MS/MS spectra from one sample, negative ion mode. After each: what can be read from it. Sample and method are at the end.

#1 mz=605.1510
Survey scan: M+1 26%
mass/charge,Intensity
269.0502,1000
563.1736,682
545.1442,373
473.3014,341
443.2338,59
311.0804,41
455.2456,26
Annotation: The ion is C28H29O15-. This scan alone may not settle the call. Much of the strong signal is not assigned to this ion. It comes off at 4003 s. Collision energy 35.

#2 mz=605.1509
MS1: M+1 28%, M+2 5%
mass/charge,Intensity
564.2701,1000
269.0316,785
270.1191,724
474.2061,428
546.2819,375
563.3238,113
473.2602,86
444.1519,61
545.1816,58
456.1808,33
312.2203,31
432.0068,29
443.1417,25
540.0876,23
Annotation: The ion is C28H29O15-. This scan alone may not settle the call. Much of the strong signal is not assigned to this ion. It comes off at 3996 s. Collision energy 35.

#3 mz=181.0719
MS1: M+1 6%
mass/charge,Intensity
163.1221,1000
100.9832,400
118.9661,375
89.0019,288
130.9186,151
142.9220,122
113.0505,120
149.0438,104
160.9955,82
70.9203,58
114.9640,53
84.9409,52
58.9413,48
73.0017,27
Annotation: Ion formula probably C6H13O6-. Much of the strong signal is not assigned to this ion. It comes off at 4022 s. Collision energy 35.

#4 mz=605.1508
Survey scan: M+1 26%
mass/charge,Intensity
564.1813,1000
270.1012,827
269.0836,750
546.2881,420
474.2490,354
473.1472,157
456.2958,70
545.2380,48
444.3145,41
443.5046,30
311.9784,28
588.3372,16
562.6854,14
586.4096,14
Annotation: Ion formula probably C28H29O15-. Much of the strong signal is not assigned to this ion. It comes off at 4023 s. Collision energy 35.

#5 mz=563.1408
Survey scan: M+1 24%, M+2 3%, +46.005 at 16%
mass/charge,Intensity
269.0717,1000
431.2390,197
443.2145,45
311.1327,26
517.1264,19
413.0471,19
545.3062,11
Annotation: Ion formula probably C26H27O14-. This ion alone may not settle the call. Much of the strong signal is not assigned to this ion. It comes off at 4002 s. Collision energy 35.

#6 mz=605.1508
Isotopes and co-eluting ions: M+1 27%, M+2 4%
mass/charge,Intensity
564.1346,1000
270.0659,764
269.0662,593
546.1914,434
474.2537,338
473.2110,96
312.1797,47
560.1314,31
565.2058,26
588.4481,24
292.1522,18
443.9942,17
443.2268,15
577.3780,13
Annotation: The ion is C28H29O15-. This scan alone may not settle the call. Much of the strong signal is not assigned to this ion. It comes off at 4020 s. Collision energy 35.

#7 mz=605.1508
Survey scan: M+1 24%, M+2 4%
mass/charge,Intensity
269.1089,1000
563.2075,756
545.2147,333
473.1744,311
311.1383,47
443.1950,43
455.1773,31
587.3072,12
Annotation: The ion is C28H29O15-. This scan alone may not settle the call. Much of the strong signal is not assigned to this ion. It comes off at 4052 s. Collision energy 35.

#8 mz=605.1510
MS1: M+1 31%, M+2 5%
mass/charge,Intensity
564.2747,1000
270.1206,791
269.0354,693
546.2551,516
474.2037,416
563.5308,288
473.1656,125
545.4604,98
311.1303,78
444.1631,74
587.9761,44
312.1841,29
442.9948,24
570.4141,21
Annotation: The ion is C28H29O15-. This scan alone may not settle the call. Much of the strong signal is not assigned to this ion. It comes off at 3999 s. Collision energy 35.

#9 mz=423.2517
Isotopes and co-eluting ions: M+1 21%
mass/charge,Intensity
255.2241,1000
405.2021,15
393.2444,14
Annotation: Ion formula probably C20H40O7P-. This scan alone may not settle the call. It comes off at 4051 s. Collision energy 35.

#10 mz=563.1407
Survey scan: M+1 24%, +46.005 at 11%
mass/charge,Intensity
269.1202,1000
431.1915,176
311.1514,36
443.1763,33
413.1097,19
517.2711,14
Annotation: Ion formula probably C26H27O14-. This scan alone may not settle the call. It comes off at 4047 s. Collision energy 35.

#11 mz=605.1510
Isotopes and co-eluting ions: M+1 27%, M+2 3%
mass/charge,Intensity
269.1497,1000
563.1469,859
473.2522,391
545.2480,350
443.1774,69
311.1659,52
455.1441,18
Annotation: The ion is C28H29O15-. This scan alone may not settle the call. Much of the strong signal is not assigned to this ion. It comes off at 4028 s. Collision energy 35.

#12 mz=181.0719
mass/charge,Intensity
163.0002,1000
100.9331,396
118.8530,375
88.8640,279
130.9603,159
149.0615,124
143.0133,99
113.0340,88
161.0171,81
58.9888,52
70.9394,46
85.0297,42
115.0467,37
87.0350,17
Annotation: Ion formula probably C6H13O6-. Much of the strong signal is not assigned to this ion. The spectrum may be mixed. It comes off at 4017 s. Collision energy 35.

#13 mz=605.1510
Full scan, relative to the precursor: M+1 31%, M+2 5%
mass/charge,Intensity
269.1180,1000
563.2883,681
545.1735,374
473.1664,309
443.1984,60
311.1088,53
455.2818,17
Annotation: The ion is C28H29O15-. This scan alone may not settle the call. Much of the strong signal is not assigned to this ion. It comes off at 3998 s. Collision energy 35.

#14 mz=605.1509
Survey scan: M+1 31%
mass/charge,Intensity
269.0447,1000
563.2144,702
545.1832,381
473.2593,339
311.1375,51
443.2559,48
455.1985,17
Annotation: The ion is C28H29O15-. This scan alone may not settle the call. Much of the strong signal is not assigned to this ion. It comes off at 4031 s. Collision energy 35.

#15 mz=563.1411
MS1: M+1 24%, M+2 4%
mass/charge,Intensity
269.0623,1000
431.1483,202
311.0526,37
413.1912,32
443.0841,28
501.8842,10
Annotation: Ion formula probably C26H27O14-. This ion alone may not settle the call. It comes off at 4011 s. Collision energy 35.

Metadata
Listed for the study as a whole: Petroselinum crispum, blank sample
Instrument: LTQ-FT (Thermo Fisher Scientific)
This injection: cultivar: Paramount; treatment: greenhouse grown, 34S labeled; organism: Petroselinum crispum; tissue: shoot
Project: LC-MS analysis of parsley
